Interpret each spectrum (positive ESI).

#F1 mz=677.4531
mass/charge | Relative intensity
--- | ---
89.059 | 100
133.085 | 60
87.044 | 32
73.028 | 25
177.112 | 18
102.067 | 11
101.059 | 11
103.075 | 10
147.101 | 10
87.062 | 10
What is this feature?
By mass alone: 147.101 C7H15O3+, 103.075 C5H11O2+, 101.059 C5H9O2+, 89.059 C4H9O2+, 87.044 C4H7O2+, 73.028 C3H5O2+. Often a marker: 89.059 (polyethylene glycol unit); isomers are possible. Formula: undetermined. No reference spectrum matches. RT 1713 s.

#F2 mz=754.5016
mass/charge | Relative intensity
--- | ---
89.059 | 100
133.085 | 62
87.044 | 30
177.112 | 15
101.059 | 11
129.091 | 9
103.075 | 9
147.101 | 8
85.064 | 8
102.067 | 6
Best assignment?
By mass alone: 147.101 C7H15O3+, 129.091 C7H13O2+, 103.075 C5H11O2+, 101.059 C5H9O2+, 89.059 C4H9O2+, 87.044 C4H7O2+, 85.064 C5H9O+. Often a marker: 89.059 (polyethylene glycol unit); isomers are possible. Formula: undetermined. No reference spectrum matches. RT 1712 s.

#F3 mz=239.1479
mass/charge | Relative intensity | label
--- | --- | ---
89.059 | 100 | C4H9O2+
195.122 | 47 | C8H19O5+ loss of C2H4O
133.085 | 43 | 
73.028 | 36 | C3H5O2+
59.049 | 18 | C3H7O+
57.070 | 11 | C4H9+
221.153 | 10 | 
95.085 | 10 | C7H11+
87.044 | 9 | C4H7O2+
109.101 | 9 | C8H13+
Annotation?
[M+H]+ of C10H22O6; a weak lead is pentaethylene glycol, OCCOCCOCCOCCOCCO or something close to it. Class: Organooxygen compounds. RT 1710 s.
Chance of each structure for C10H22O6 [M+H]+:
  pentaethylene glycol, OCCOCCOCCOCCOCCO, p=42%
  none of these, p=58%

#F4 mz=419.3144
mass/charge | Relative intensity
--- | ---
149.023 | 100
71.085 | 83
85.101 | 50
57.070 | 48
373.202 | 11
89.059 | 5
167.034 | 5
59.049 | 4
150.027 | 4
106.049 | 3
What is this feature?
Formula candidates: C26H43O4+, score 0.65. If C26H43O4+: fragments: 167.034 C8H7O4+, 149.023 C8H5O3+, 85.101 C6H13+, 71.085 C5H11+, 59.049 C3H7O+, 57.070 C4H9+. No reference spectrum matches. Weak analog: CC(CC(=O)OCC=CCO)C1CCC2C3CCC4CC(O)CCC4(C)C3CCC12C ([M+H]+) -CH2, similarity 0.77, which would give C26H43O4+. RT 1714 s.

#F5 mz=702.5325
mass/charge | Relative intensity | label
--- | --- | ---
89.059 | 100 | C4H9O2+
133.085 | 59 | 
87.044 | 31 | C4H7O2+
117.091 | 20 | C6H13O2+
99.080 | 20 | C6H11O+
177.112 | 17 | C8H17O4+
85.064 | 12 | C5H9O+
129.091 | 10 | C7H13O2+
101.059 | 10 | C5H9O2+
147.101 | 10 | C7H15O3+
Which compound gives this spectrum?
Ion C35H76NO12+, likely [M+NH4]+ of C35H72O12; structure open. RT 1715 s.

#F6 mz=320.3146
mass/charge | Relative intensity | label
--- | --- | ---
89.059 | 100 | 
57.070 | 43 | C4H9+
71.085 | 34 | C5H11+
85.101 | 23 | C6H13+
151.096 | 17 | 
171.137 | 16 | C10H19O2+
133.085 | 14 | 
90.063 | 10 | 
59.049 | 9 | C3H7O+
107.070 | 8 | C4H11O3+
What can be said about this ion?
Best ion formula, uncertain: C18H42NO3+. RT 1711 s.
Chance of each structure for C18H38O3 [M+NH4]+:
  2-(2-tetradecoxyethoxy)ethanol, CCCCCCCCCCCCCCOCCOCCO, p=23%
  none of these, p=77%

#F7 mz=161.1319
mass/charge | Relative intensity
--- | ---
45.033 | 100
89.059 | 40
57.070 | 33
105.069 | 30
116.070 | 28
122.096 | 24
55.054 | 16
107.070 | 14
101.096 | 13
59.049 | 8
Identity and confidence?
The ion is C12H17+. This ion alone may not settle the call. Some main peaks are unassigned, so the spectrum may be mixed. RT 1713 s.

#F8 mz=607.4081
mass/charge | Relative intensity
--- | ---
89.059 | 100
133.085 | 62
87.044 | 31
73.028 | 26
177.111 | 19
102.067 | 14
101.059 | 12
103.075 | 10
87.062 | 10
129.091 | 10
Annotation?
By mass alone: 129.091 C7H13O2+, 103.075 C5H11O2+, 101.059 C5H9O2+, 89.059 C4H9O2+, 87.044 C4H7O2+, 73.028 C3H5O2+. Often a marker: 89.059 (polyethylene glycol unit); isomers are possible. Formula: undetermined. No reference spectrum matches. RT 1713 s.

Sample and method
Organism: Archangium primigenium
MS platform: Orbitrap Fusion
Method: Orbitrap Fusion
Dataset: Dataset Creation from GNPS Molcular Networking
